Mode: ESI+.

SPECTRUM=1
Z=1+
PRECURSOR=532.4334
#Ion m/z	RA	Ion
100.1116	100	C6H14N+
123.0411	6
133.0850	15
180.9750	6
233.1887	7	C16H25O+
286.9133	7
297.0560	9
345.9273	7
472.8734	32
490.8834	10
Assignment: Best ion formula, uncertain: C33H58NO4+. This scan alone may not settle the call. Estimated probability 0.76. RT = 5021 s

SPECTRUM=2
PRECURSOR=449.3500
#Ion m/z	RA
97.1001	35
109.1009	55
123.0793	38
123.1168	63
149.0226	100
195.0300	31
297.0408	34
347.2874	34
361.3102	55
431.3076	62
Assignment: Fragments with one fitting formula: 123.1168 C9H15+, 109.1009 C8H13+, 97.1001 C7H13+. Formula: undetermined. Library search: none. RT = 5024 s

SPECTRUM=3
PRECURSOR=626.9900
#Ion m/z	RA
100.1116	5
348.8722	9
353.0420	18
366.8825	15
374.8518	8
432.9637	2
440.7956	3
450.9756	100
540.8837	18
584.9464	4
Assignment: Likely inorganic or metal-containing ion. Estimated probability 0.80. RT = 4934 s

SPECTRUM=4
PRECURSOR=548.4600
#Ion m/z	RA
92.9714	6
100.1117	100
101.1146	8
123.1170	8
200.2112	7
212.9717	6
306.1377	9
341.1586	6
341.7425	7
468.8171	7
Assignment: Fragments with one fitting formula: 123.1170 C9H15+, 100.1117 C6H14N+. Formula: undetermined. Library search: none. RT = 5038 s

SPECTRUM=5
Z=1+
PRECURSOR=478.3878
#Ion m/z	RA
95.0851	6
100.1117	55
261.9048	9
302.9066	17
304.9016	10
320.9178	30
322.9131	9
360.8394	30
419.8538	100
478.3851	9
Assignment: Fragments with one fitting formula: 100.1117 C6H14N+, 95.0851 C7H11+. Formula: undetermined. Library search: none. RT = 4906 s

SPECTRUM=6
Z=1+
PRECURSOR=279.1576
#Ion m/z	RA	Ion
95.0851	20	C7H11+
109.1006	31	C8H13+
116.9674	25
121.1005	31	C9H13+
123.0799	23	C8H11O+
123.1165	20	C9H15+
137.0954	31	C9H13O+
149.0224	100	C8H5O3+
149.1317	20	C11H17+
261.2190	31
Assignment: Ion C16H23O4+, likely [M+H]+ of C16H22O4; structure open. Estimated probability 0.86. RT = 4992 s.
Candidates for C16H22O4 [M+H]+, with the chance of each: Dibutyl phthalate, CCCCOC(=O)c1ccccc1C(=O)OCCCC 0.12; Diisobutyl phthalate, CC(C)COC(=O)c1ccccc1C(=O)OCC(C)C 0.04; not listed 0.84

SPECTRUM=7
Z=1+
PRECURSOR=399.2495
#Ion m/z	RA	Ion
98.9837	9	H4O4P+
101.0592	6	C5H9O2+
101.0957	15	C6H13O+
111.0434	12	C6H7O2+
129.0540	8	C6H9O3+
143.0096	21	C2H8O5P+
199.0718	100	C6H16O5P+
209.0768	6
267.1190	13
299.1607	18	C12H28O6P+
Assignment: Likely Tri(butoxyethyl)phosphate, CCCCOCCOP(=O)(OCCOCCCC)OCCOCCCC or a close isomer (C18H39O7P, [M+H]+). Estimated probability 0.87. RT = 4977 s.
Candidates for C18H39O7P [M+H]+, with the chance of each: Tri(butoxyethyl)phosphate, CCCCOCCOP(=O)(OCCOCCCC)OCCOCCCC 0.44; not listed 0.56

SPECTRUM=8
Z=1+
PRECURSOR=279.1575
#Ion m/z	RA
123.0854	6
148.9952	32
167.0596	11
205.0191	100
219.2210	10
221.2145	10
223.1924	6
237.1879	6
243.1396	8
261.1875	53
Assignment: Composition C16H23O4+; not identified further. This scan alone may not settle the call. Much of the strong signal is not assigned to this ion. RT = 5051 s

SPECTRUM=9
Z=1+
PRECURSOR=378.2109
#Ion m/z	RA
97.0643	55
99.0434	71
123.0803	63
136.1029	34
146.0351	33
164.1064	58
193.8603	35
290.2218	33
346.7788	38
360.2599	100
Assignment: Best ion formula, uncertain: C17H32NO8+. The call may need more than this one scan. RT = 5054 s

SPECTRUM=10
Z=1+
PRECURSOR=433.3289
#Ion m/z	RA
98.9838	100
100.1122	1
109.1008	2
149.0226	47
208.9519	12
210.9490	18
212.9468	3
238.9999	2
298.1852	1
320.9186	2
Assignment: Best ion formula, uncertain: C27H45O4+. Much of the strong signal is not assigned to this ion. RT = 5072 s

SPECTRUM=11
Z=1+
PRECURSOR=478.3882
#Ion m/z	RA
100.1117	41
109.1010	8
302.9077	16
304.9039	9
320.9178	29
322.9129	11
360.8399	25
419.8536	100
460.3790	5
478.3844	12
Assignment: Fragments with one fitting formula: 109.1010 C8H13+, 100.1117 C6H14N+. Formula: undetermined. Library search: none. RT = 5036 s

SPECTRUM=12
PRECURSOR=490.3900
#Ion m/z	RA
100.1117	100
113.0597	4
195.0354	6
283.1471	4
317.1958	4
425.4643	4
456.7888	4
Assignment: Fragments with one fitting formula: 100.1117 C6H14N+. Tentative formulas, best first: C27H56NO4S+ (54% of fragment height). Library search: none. RT = 4959 s

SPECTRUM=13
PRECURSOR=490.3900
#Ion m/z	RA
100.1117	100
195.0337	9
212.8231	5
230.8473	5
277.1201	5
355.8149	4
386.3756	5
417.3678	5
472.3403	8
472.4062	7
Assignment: Fragments with one fitting formula: 100.1117 C6H14N+. Tentative formulas, best first: C27H56NO4S+ (39% of fragment height). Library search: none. RT = 5027 s

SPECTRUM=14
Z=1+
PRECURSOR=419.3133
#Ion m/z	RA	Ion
100.1116	12
109.1006	7	C8H13+
123.0412	8
123.1163	6	C9H15+
149.0225	100	C8H5O3+
197.0768	6
271.1144	5
304.9255	8
331.2919	9
360.8382	35
Assignment: [M+H]+ of C26H42O4; a weak lead is Diisononyl phthalate, CC(C)CCCCCCOC(=O)c1ccccc1C(=O)OCCCCCCC(C)C or something close to it. Estimated probability 0.55. RT = 4953 s.
Candidates for C26H42O4 [M+H]+, with the chance of each: Diisononyl phthalate, CC(C)CCCCCCOC(=O)c1ccccc1C(=O)OCCCCCCC(C)C 0.50; not listed 0.50

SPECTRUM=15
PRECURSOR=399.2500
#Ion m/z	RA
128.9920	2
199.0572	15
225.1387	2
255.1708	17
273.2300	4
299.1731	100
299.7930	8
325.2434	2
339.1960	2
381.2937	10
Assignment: Composition C18H40O7P+; not identified further. This scan alone may not settle the call. Much of the strong signal is not assigned to this ion. RT = 4906 s

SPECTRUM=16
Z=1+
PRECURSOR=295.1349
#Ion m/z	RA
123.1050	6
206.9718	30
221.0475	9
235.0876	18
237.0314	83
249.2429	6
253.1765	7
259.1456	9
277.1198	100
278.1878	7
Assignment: Likely siloxane background ion. This scan alone may not settle the call. Estimated probability 0.93. RT = 5066 s

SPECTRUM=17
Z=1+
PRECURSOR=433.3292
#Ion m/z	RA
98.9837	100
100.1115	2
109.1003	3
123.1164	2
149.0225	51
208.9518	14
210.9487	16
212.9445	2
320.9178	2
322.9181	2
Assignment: Best ion formula, uncertain: C27H45O4+. Much of the strong signal is not assigned to this ion. RT = 4948 s

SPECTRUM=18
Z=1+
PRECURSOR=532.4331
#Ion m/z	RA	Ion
100.1117	100	C6H14N+
133.0851	11
233.1872	6
277.2154	9	C18H29O2+
286.9128	5
297.0571	9
345.9262	4
472.8744	25
473.8745	5
490.8856	11
Assignment: Composition C33H58NO4+; not identified further. This scan alone may not settle the call. Estimated probability 0.90. RT = 4895 s

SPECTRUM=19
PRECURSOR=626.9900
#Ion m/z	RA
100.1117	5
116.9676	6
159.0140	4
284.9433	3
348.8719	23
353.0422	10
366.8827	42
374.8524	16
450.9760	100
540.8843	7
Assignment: Likely inorganic or metal-containing ion. Estimated probability 0.80. RT = 4998 s

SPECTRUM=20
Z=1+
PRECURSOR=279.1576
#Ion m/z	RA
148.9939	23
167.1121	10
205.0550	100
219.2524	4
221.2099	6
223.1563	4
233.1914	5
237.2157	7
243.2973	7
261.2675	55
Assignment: Composition C16H23O4+; not identified further. This scan alone may not settle the call. Much of the strong signal is not assigned to this ion. RT = 4922 s

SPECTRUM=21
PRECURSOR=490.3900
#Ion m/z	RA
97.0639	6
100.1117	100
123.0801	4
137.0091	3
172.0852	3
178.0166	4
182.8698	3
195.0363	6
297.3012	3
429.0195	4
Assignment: Fragments with one fitting formula: 100.1117 C6H14N+. Tentative formulas, best first: C27H56NO4S+ (55% of fragment height). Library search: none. RT = 4889 s

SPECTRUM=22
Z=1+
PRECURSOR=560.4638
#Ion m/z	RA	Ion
100.1117	100	C6H14N+
150.0090	6
158.8216	5
159.0776	5
218.2411	5
263.1171	5
276.0151	5
421.3847	5
439.0945	6
551.2610	6
Assignment: Best ion formula, uncertain: C35H62NO4+. Estimated probability 0.69. RT = 4944 s

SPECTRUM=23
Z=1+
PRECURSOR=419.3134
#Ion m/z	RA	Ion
100.1118	14
109.1007	9	C8H13+
123.0411	8
137.0568	7
149.0224	100	C8H5O3+
197.0756	11
304.9232	9
345.1564	8
360.8371	46
401.3018	10	C26H41O3+
Assignment: [M+H]+ of C26H42O4; a weak lead is Diisononyl phthalate, CC(C)CCCCCCOC(=O)c1ccccc1C(=O)OCCCCCCC(C)C or something close to it. Estimated probability 0.50. RT = 4891 s.
Candidates for C26H42O4 [M+H]+, with the chance of each: Diisononyl phthalate, CC(C)CCCCCCOC(=O)c1ccccc1C(=O)OCCCCCCC(C)C 0.50; not listed 0.50

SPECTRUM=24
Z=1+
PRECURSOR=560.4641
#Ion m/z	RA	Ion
100.1116	100	C6H14N+
109.1011	7	C8H13+
123.0412	9
123.0801	8	C8H11O+
181.0826	9
232.7558	6
346.7505	7
351.2160	8
359.0203	6
411.0284	7
Assignment: Composition C35H62NO4+; not identified further. This scan alone may not settle the call. Estimated probability 0.96. RT = 5005 s

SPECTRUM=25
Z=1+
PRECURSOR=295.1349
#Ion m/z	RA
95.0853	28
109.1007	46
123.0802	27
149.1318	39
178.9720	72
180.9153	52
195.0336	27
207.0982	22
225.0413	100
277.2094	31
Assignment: Fragments with one fitting formula: 149.1318 C11H17+, 123.0802 C8H11O+, 109.1007 C8H13+, 95.0853 C7H11+. Formula: undetermined. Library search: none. RT = 4942 s

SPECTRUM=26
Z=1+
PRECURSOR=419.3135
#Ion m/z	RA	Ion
100.1114	9
109.1009	6	C8H13+
123.0408	13
123.0806	5	C8H11O+
123.1161	6	C9H15+
149.0224	100	C8H5O3+
197.0771	9
213.1078	5
304.9247	12
360.8379	36
Assignment: [M+H]+ of C26H42O4; a weak lead is Diisononyl phthalate, CC(C)CCCCCCOC(=O)c1ccccc1C(=O)OCCCCCCC(C)C or something close to it. Estimated probability 0.55. RT = 5015 s.
Candidates for C26H42O4 [M+H]+, with the chance of each: Diisononyl phthalate, CC(C)CCCCCCOC(=O)c1ccccc1C(=O)OCCCCCCC(C)C 0.50; not listed 0.50

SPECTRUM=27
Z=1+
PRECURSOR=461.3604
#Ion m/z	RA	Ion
100.1118	8
123.0411	5
149.0225	100	C8H5O3+
181.0820	4
195.0983	4
237.1415	3
255.1192	12
269.1367	5
329.1584	3
387.1685	9
Assignment: Ion C29H49O4+, likely [M+H]+ of C29H48O4; structure open. This scan alone may not settle the call. Estimated probability 0.86. RT = 4961 s.
Candidates for C29H48O4 [M+H]+, with the chance of each: 1-O-decyl 2-O-undecyl benzene-1,2-dicarboxylate, CCCCCCCCCCCOC(=O)c1ccccc1C(=O)OCCCCCCCCCC 0.13; 2-henicosoxycarbonylbenzoic acid, CCCCCCCCCCCCCCCCCCCCCOC(=O)c1ccccc1C(=O)O 0.08; not listed 0.79

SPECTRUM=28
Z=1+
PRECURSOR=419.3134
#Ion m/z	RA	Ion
100.1117	14
101.1147	6
109.1005	6	C8H13+
123.0422	6
149.0225	100	C8H5O3+
197.0767	8
271.1147	6
304.9221	11
360.8379	41
401.3073	7
Assignment: [M+H]+ of C26H42O4; a weak lead is Diisononyl phthalate, CC(C)CCCCCCOC(=O)c1ccccc1C(=O)OCCCCCCC(C)C or something close to it. Estimated probability 0.55. RT = 5078 s.
Candidates for C26H42O4 [M+H]+, with the chance of each: Diisononyl phthalate, CC(C)CCCCCCOC(=O)c1ccccc1C(=O)OCCCCCCC(C)C 0.49; not listed 0.51

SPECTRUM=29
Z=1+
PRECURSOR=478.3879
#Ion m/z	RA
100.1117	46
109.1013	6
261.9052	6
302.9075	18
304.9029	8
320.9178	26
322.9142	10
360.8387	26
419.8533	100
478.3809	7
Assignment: Fragments with one fitting formula: 109.1013 C8H13+, 100.1117 C6H14N+. Formula: undetermined. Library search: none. RT = 4974 s

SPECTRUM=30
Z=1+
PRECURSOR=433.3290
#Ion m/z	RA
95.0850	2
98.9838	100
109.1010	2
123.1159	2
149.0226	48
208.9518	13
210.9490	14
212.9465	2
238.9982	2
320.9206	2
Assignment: Best ion formula, uncertain: C27H45O4+. Much of the strong signal is not assigned to this ion. RT = 5010 s

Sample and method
Sample origin: Mus musculus
Acquired on: LTQ Orbitrap Velos
Sample metadata: time: 1 days; method: lipidomics LC-MS/MS positive mode, LTQ Orbitrap Velos; material: lung
Dataset: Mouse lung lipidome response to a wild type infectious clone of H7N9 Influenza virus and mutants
